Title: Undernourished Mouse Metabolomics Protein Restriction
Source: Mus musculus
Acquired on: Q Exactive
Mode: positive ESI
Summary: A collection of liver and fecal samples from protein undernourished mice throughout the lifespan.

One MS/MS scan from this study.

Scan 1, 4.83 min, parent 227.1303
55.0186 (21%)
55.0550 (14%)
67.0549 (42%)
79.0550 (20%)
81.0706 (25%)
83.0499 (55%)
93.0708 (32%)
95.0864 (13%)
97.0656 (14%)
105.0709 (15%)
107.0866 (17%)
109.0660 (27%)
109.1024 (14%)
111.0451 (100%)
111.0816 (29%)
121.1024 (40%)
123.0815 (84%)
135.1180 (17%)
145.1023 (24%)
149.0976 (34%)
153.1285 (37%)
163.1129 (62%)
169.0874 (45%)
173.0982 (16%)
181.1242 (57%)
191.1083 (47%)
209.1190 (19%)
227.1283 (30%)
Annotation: Tentative composition C12H19O4+. A better scan would help confirm this. Confidence 0.68.
Peaks:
  227.1283: precursor
  209.1190: C12H17O3+
  191.1083: C12H15O2+
  181.1242: C11H17O2+
  169.0874: C9H13O3+
  163.1129: C11H15O+
  153.1285: C10H17O+
  149.0976: C10H13O+
  145.1023: C11H13+
  135.1180: C10H15+
  123.0815: C8H11O+
  121.1024: C9H13+
  111.0816: C7H11O+
  111.0451: C6H7O2+
  109.1024: C8H13+
  109.0660: C7H9O+
  107.0866: C8H11+
  105.0709: C8H9+
  97.0656: C6H9O+
  95.0864: C7H11+
  93.0708: C7H9+
  83.0499: C5H7O+
  81.0706: C6H9+
  79.0550: C6H7+
  67.0549: C5H7+
  55.0550: C4H7+
  55.0186: C3H3O+
